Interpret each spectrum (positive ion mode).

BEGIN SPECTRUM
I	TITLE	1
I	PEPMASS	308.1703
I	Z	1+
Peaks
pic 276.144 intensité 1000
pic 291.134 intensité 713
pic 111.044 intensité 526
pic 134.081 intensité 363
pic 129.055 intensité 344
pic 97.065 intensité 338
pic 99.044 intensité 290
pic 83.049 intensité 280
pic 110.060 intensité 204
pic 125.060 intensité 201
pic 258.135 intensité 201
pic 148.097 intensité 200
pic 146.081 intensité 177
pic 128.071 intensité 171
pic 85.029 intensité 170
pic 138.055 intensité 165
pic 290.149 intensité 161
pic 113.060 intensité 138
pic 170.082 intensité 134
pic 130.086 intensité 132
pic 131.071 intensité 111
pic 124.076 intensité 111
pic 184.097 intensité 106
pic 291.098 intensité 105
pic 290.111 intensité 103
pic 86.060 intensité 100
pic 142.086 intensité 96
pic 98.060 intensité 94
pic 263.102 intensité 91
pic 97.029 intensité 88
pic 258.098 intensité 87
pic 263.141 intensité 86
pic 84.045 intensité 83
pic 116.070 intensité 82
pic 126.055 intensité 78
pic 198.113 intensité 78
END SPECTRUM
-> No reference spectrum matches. No formula scored well. Precursor loses CH4O to 276.144. By mass alone: 148.097 C6H14NO3+, 146.081 C6H12NO3+, 142.086 C7H12NO2+, 134.081 C5H12NO3+, 131.071 C6H11O3+, 130.086 C6H12NO2+, 129.055 C6H9O3+, 128.071 C6H10NO2+, 125.060 C7H9O2+, 116.070 C5H10NO2+, 113.060 C6H9O2+, 99.044 C5H7O2+, 98.060 C5H8NO+, 97.065 C6H9O+, 97.029 C5H5O2+, 86.060 C4H8NO+, 85.029 C4H5O2+, 84.045 C4H6NO+, 83.049 C5H7O+. Observed at 86 s.

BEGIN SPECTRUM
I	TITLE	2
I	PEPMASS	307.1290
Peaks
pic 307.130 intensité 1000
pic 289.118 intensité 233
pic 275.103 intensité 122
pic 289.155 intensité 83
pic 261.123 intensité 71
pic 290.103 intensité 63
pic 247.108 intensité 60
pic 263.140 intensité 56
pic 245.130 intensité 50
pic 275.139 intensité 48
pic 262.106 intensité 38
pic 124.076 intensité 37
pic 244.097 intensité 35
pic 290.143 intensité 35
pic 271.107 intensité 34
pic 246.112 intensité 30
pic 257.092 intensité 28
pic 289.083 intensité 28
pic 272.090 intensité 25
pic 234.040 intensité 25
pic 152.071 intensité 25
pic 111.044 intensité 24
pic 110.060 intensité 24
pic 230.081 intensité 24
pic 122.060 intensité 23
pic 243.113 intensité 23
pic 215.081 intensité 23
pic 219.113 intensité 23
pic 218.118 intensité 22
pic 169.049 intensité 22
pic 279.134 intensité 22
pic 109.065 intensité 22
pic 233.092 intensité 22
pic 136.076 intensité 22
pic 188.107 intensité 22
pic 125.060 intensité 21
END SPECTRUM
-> Tentative composition C15H19N2O5+. Observed at 154 s.
Peaks: 109.065 = C7H9O+; 110.060 = C6H8NO+; 111.044 = C6H7O2+; 122.060 = C7H8NO+; 124.076 = C7H10NO+; 125.060 = C7H9O2+; 136.076 = C8H10NO+; 152.071 = C8H10NO2+; 169.049 = C8H9O4+; 188.107 = C12H14NO+; 215.081 = C12H11N2O2+ (C3H8O3 lost); 218.118 = C13H16NO2+ (C2H3NO3 lost); 219.113 = C12H15N2O2+ (C3H4O3 lost); 230.081 = C13H12NO3+ (C2H7NO2 lost); 233.092 = C12H13N2O3+ (C3H6O2 lost); 234.040 = C11H8NO5+ (C4H11N lost); 243.113 = C14H15N2O2+ (CH2O2 + H2O lost); 244.097 = C14H14NO3+ (CH5NO2 lost); 245.130 = C14H17N2O2+ (CH2O3 lost); 246.112 = C14H16NO3+ (CH3NO2 lost); 247.108 = C13H15N2O3+ (C2H4O2 lost); 257.092 = C14H13N2O3+ (CH6O2 lost); 261.123 = C14H17N2O3+ (CH2O2 lost); 263.140 = C14H19N2O3+ (CO2 lost); 275.103 = C14H15N2O4+ (CH4O lost); 279.134 = C14H19N2O4+ (CO lost); 289.118 = C15H17N2O4+ (H2O lost); 290.103 = C15H16NO5+ (NH3 lost); 307.130 = C15H19N2O5+ precursor

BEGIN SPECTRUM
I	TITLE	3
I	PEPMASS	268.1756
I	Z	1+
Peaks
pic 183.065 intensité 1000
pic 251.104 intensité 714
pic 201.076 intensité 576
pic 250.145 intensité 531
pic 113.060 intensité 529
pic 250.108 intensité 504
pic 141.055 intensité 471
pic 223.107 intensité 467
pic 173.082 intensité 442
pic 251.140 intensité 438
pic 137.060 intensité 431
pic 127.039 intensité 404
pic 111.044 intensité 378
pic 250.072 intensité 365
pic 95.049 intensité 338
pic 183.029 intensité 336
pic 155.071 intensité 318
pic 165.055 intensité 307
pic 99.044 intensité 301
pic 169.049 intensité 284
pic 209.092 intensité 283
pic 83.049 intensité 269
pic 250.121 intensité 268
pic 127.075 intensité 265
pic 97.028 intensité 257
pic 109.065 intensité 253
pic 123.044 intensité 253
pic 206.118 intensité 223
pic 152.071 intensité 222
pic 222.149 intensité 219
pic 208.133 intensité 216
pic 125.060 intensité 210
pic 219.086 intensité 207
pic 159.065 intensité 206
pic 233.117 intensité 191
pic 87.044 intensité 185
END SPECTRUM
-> Tentative composition C11H26NO6+. This spectrum alone may not be enough to confirm it. Observed at 59 s.

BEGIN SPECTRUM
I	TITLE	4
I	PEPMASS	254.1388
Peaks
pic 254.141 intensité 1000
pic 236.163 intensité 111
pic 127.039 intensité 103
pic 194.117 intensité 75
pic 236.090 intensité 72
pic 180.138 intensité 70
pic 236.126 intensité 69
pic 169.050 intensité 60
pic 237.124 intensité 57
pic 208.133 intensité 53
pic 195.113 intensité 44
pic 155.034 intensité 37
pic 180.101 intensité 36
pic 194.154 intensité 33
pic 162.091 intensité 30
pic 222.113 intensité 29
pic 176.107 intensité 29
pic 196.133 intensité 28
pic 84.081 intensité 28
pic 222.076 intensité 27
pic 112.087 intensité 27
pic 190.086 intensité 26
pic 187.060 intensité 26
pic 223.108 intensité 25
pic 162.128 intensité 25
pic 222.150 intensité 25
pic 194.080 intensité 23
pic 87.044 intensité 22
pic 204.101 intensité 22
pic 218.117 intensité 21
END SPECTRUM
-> Tentative composition C13H20NO4+. Observed at 40 s.
Peaks: 84.081 = C5H10N+; 87.044 = C4H7O2+; 127.039 = C6H7O3+; 155.034 = C7H7O4+ (C6H13N lost); 162.091 = C10H12NO+ (C3H8O3 lost); 162.128 = C11H16N+ (C2H4O4 lost); 169.050 = C8H9O4+ (C5H11N lost); 176.107 = C11H14NO+ (C2H6O3 lost); 180.101 = C10H14NO2+ (C3H6O2 lost); 180.138 = C11H18NO+ (C2H2O3 lost); 190.086 = C11H12NO2+ (C2H8O2 lost); 196.133 = C11H18NO2+ (C2H2O2 lost); 204.101 = C12H14NO2+ (CH6O2 lost); 208.133 = C12H18NO2+ (CH2O2 lost); 218.117 = C13H16NO2+ (2 H2O lost); 222.113 = C12H16NO3+ (CH4O lost); 254.141 = C13H20NO4+ precursor

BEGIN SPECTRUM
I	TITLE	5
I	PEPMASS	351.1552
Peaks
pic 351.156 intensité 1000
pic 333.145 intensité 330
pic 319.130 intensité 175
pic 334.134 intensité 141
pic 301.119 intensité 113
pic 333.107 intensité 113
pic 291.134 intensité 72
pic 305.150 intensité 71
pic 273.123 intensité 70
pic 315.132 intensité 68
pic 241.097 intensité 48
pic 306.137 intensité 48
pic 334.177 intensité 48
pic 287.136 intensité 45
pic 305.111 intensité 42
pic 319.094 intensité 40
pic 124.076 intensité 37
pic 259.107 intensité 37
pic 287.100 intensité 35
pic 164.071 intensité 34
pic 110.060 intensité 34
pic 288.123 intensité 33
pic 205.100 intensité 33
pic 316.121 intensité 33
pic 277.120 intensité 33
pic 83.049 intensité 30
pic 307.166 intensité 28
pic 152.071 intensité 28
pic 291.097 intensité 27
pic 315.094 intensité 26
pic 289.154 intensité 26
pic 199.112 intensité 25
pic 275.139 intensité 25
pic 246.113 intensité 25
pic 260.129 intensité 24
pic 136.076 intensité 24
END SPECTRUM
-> C17H23N2O6+; most likely C17H22N2O6 as [M+H]+. No structure assigned. Observed at 166 s.
Ranked candidates for C17H22N2O6 [M+H]+: 12% NC1C2C(CC(=O)O)OCC=C3CN4CCC1(C(=O)C(=O)O)C4CC32; 88% other
Peaks: 83.049 = C5H7O+; 110.060 = C6H8NO+; 124.076 = C7H10NO+; 136.076 = C8H10NO+; 152.071 = C8H10NO2+; 164.071 = C9H10NO2+; 199.112 = C14H15O+; 241.097 = C14H13N2O2+; 246.113 = C14H16NO3+; 259.107 = C14H15N2O3+ (C3H8O3 lost); 260.129 = C15H18NO3+ (C2H5NO3 lost); 273.123 = C15H17N2O3+ (C2H6O3 lost); 275.139 = C15H19N2O3+ (C2H4O3 lost); 287.136 = C13H21NO6+•; 288.123 = C16H18NO4+ (CH5NO2 lost); 289.154 = C16H21N2O3+ (CH2O3 lost); 291.097 = C14H15N2O5+ (C3H8O lost); 291.134 = C15H19N2O4+ (C2H4O2 lost); 301.119 = C16H17N2O4+ (CH6O2 lost); 305.150 = C16H21N2O4+ (CH2O2 lost); 307.166 = C16H23N2O4+ (CO2 lost); 319.130 = C16H19N2O5+ (CH4O lost); 333.145 = C17H21N2O5+ (H2O lost); 351.156 = C17H23N2O6+ precursor

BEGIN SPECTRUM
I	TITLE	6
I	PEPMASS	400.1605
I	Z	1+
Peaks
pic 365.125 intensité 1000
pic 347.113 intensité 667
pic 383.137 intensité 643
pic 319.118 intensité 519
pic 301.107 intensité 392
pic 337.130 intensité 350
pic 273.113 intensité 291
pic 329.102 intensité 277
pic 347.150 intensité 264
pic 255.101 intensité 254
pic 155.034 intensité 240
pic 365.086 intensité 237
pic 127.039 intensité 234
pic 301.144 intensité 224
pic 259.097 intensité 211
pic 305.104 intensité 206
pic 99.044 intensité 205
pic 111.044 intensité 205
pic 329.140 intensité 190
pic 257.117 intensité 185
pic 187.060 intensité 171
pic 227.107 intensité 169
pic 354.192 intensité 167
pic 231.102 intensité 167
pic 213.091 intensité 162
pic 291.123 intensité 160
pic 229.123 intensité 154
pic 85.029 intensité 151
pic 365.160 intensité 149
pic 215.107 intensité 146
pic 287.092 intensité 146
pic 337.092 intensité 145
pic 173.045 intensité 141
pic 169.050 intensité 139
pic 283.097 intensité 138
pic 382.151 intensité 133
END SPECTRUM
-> C18H26NO9+; most likely C18H22O9 as [M+NH4]+. No structure assigned. Observed at 185 s.
Peaks: 85.029 = C4H5O2+; 99.044 = C5H7O2+; 111.044 = C6H7O2+; 127.039 = C6H7O3+; 155.034 = C7H7O4+; 169.050 = C8H9O4+; 173.045 = C7H9O5+; 187.060 = C8H11O5+; 213.091 = C14H13O2+; 215.107 = C14H15O2+; 227.107 = C15H15O2+; 229.123 = C15H17O2+; 231.102 = C14H15O3+; 255.101 = C16H15O3+; 257.117 = C16H17O3+; 259.097 = C15H15O4+; 273.113 = C16H17O4+; 283.097 = C17H15O4+; 287.092 = C16H15O5+; 291.123 = C16H19O5+; 301.107 = C17H17O5+ (CH9NO4 lost); 319.118 = C17H19O6+ (CH7NO3 lost); 329.102 = C18H17O6+ (H9NO3 lost); 337.092 = C16H17O8+ (C2H9NO lost); 347.113 = C18H19O7+ (2 H2O + NH3 lost)

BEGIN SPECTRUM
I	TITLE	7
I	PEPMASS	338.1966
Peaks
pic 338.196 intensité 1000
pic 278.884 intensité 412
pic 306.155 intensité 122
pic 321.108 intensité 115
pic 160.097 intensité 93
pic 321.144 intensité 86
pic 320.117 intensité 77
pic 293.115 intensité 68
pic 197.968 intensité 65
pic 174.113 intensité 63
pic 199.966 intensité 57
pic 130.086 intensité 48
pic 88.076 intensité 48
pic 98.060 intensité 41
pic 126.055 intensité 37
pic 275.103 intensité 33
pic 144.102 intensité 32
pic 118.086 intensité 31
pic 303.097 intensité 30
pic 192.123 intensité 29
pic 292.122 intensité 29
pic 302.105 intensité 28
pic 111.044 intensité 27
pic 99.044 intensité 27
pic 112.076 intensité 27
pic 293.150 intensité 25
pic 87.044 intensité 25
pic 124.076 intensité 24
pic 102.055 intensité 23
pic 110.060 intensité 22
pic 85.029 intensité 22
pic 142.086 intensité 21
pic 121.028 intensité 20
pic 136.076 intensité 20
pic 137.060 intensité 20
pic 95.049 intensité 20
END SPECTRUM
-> Tentative composition C18H28NO5+. Another ion of the same compound would help confirm this. Observed at 46 s.

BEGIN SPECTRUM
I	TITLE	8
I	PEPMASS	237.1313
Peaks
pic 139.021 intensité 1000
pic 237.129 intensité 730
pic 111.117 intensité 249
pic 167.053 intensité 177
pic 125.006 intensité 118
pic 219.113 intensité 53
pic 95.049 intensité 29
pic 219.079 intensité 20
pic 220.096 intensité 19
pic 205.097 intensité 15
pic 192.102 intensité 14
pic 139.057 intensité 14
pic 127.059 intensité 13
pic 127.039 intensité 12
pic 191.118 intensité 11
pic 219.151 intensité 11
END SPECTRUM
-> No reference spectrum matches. Formula candidates: C14H21OS+ (68% of fragment height). By mass alone: 111.117 C8H15+. Observed at 43 s.

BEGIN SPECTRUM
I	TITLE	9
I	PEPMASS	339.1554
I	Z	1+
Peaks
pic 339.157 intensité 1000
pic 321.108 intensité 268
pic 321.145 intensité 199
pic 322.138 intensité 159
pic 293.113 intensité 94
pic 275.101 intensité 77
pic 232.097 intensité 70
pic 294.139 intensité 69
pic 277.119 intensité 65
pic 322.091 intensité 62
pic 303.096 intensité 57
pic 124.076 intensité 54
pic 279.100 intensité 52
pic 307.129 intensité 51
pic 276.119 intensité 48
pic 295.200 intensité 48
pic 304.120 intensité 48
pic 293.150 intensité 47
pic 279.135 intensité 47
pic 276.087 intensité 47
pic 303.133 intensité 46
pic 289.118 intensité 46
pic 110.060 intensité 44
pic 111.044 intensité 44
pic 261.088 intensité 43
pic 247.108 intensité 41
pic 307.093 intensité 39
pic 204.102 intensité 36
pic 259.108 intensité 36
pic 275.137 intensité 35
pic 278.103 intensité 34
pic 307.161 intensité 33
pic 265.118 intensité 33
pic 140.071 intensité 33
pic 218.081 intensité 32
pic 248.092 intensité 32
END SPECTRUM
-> Tentative composition C16H23N2O6+. Observed at 125 s.
Peaks: 110.060 = C6H8NO+; 111.044 = C6H7O2+; 124.076 = C7H10NO+; 140.071 = C7H10NO2+; 204.102 = C12H14NO2+; 218.081 = C12H12NO3+; 232.097 = C13H14NO3+; 247.108 = C13H15N2O3+ (C3H8O3 lost); 248.092 = C13H14NO4+ (C3H9NO2 lost); 259.108 = C14H15N2O3+ (C2H8O3 lost); 261.088 = C13H13N2O4+ (C3H10O2 lost); 265.118 = C13H17N2O4+ (C3H6O2 lost); 276.087 = C14H14NO5+ (C2H9NO lost); 277.119 = C14H17N2O4+ (C2H6O2 lost); 278.103 = C14H16NO5+ (C2H7NO lost); 279.135 = C14H19N2O4+ (C2H4O2 lost); 289.118 = C15H17N2O4+ (CH6O2 lost); 293.113 = C14H17N2O5+ (C2H6O lost); 293.150 = C15H21N2O4+ (CH2O2 lost); 303.133 = C16H19N2O4+ (2 H2O lost); 307.129 = C15H19N2O5+ (CH4O lost); 321.145 = C16H21N2O5+ (H2O lost); 339.157 = C16H23N2O6+ precursor

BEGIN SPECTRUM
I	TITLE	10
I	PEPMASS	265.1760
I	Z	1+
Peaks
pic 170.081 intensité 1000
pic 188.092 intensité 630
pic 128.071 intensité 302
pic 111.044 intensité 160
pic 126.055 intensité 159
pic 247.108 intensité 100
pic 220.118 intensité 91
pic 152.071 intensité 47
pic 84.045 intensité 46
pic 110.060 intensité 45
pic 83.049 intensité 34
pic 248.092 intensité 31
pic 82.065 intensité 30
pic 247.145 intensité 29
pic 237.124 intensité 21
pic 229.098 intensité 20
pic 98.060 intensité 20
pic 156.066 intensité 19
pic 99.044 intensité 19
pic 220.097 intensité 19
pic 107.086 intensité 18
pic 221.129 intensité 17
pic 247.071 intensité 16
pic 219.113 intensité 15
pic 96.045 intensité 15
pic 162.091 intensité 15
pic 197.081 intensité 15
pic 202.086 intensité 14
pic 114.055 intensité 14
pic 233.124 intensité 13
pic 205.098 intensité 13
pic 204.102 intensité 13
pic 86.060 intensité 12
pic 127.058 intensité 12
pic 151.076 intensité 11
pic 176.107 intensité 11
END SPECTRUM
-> C11H25N2O5+; most likely C11H21NO5 as [M+NH4]+. No structure assigned. Observed at 94 s.
Peaks: 84.045 = C4H6NO+; 110.060 = C6H8NO+; 111.044 = C6H7O2+; 126.055 = C6H8NO2+; 128.071 = C6H10NO2+; 152.071 = C8H10NO2+; 170.081 = C8H12NO3+ (C3H13NO2 lost); 188.092 = C8H14NO4+ (C3H11NO lost); 220.118 = C9H18NO5+ (C2H7N lost)

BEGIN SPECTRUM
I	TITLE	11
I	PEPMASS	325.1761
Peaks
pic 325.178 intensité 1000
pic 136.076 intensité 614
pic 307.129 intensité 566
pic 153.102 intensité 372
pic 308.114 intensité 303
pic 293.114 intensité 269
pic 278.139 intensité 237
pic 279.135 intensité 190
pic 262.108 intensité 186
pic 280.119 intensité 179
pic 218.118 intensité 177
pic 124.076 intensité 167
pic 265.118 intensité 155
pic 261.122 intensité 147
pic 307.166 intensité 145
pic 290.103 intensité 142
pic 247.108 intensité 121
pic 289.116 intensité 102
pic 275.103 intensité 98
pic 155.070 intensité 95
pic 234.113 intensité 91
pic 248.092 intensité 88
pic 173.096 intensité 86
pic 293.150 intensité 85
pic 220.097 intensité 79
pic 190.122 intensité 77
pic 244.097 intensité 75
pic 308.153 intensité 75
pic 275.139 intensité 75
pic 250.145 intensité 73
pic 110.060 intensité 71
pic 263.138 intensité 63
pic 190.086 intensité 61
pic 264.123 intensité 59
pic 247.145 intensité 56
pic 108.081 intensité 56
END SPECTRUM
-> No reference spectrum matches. No formula scored well. Precursor loses H2O to 307.166, C2H7N to 280.119, C2H6O to 279.135, C3H9NO2 to 234.113. By mass alone: 155.070 C8H11O3+, 153.102 C8H13N2O+, 136.076 C8H10NO+, 124.076 C7H10NO+, 110.060 C6H8NO+, 108.081 C7H10N+. Observed at 174 s.

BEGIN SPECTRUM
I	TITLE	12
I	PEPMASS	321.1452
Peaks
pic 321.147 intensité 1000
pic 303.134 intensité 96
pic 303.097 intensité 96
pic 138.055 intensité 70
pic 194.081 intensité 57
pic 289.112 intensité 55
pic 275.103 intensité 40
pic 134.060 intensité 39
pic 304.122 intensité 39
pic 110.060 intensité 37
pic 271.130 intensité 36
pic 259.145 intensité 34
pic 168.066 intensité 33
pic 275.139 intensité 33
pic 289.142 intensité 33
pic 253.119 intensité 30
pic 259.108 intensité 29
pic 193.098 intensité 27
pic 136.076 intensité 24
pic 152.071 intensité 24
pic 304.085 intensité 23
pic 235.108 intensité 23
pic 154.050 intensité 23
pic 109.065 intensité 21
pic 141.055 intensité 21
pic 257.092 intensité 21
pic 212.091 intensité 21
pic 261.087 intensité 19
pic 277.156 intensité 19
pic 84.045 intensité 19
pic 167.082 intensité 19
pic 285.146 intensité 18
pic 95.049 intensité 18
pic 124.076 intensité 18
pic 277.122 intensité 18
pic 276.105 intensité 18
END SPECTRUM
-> Tentative composition C16H21N2O5+. Observed at 47 s.
Peaks: 84.045 = C4H6NO+; 95.049 = C6H7O+; 109.065 = C7H9O+; 110.060 = C6H8NO+; 124.076 = C7H10NO+; 134.060 = C8H8NO+; 136.076 = C8H10NO+; 138.055 = C7H8NO2+; 141.055 = C7H9O3+; 152.071 = C8H10NO2+; 154.050 = C7H8NO3+; 167.082 = C8H11N2O2+; 168.066 = C8H10NO3+; 193.098 = C10H13N2O2+; 194.081 = C10H12NO3+; 212.091 = C10H14NO4+; 235.108 = C12H15N2O3+ (C4H6O2 lost); 253.119 = C12H17N2O4+ (C4H4O lost); 257.092 = C14H13N2O3+ (C2H8O2 lost); 259.108 = C14H15N2O3+ (C2H6O2 lost); 259.145 = C15H19N2O2+ (CH2O3 lost); 261.087 = C13H13N2O4+ (C3H8O lost); 275.103 = C14H15N2O4+ (C2H6O lost); 275.139 = C15H19N2O3+ (CH2O2 lost); 277.156 = C15H21N2O3+ (CO2 lost); 303.134 = C16H19N2O4+ (H2O lost); 321.147 = C16H21N2O5+ precursor

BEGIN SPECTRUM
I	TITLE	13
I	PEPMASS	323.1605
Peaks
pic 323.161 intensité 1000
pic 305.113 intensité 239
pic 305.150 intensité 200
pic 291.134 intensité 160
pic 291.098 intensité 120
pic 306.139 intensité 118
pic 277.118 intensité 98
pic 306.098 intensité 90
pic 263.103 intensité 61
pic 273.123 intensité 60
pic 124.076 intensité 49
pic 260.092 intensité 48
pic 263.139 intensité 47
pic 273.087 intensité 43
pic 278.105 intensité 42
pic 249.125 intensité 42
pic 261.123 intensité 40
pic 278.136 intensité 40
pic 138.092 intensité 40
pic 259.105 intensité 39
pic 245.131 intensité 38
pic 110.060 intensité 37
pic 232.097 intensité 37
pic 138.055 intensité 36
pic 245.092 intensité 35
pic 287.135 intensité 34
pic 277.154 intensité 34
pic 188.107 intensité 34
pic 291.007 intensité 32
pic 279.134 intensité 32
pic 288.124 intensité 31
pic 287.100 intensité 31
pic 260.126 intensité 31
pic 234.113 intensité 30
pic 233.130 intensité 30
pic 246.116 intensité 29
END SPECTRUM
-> Tentative composition C16H23N2O5+. Observed at 177 s.
Peaks: 110.060 = C6H8NO+; 124.076 = C7H10NO+; 138.055 = C7H8NO2+; 138.092 = C8H12NO+; 188.107 = C12H14NO+; 232.097 = C13H14NO3+ (C3H9NO2 lost); 234.113 = C13H16NO3+ (C3H7NO2 lost); 245.092 = C13H13N2O3+ (C3H10O2 lost); 260.092 = C14H14NO4+ (C2H9NO lost); 261.123 = C14H17N2O3+ (C2H6O2 lost); 263.103 = C13H15N2O4+ (C3H8O lost); 263.139 = C14H19N2O3+ (C2H4O2 lost); 273.123 = C15H17N2O3+ (CH6O2 lost); 277.118 = C14H17N2O4+ (C2H6O lost); 279.134 = C14H19N2O4+ (C2H4O lost); 288.124 = C16H18NO4+ (H2O + NH3 lost); 291.134 = C15H19N2O4+ (CH4O lost); 305.150 = C16H21N2O4+ (H2O lost); 323.161 = C16H23N2O5+ precursor

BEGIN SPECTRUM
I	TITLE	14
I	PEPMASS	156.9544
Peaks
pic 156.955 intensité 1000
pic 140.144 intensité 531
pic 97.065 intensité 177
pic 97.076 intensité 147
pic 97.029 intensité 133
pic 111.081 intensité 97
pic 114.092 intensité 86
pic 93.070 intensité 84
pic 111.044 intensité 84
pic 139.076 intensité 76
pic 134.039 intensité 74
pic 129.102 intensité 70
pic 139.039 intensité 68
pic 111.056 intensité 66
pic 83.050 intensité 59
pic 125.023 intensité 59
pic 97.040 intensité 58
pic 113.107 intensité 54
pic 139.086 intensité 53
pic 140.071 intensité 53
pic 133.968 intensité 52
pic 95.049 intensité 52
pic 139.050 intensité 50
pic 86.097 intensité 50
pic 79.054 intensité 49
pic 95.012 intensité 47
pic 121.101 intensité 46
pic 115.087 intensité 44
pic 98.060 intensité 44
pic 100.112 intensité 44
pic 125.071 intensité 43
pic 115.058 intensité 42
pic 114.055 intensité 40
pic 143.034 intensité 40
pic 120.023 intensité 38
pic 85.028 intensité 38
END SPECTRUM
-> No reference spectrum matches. No formula scored well. Observed at 45 s.

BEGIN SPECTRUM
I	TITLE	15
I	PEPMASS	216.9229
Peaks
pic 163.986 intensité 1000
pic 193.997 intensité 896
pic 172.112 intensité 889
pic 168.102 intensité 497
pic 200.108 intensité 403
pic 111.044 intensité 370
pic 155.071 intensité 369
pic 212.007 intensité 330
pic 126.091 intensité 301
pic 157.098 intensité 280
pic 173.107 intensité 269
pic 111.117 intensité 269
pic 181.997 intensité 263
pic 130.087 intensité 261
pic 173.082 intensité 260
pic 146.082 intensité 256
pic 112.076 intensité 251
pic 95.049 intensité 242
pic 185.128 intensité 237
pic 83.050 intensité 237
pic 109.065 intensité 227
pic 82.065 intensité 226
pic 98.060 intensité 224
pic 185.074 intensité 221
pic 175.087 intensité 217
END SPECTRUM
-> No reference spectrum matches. No formula scored well. Observed at 39 s.

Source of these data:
Source given for the study: Ocean Environmental Samples
Acquired on: Q Exactive
Method: Q Exactive
Data set: 220420 EcoHABMBARI0421 EnvMetabOrbi
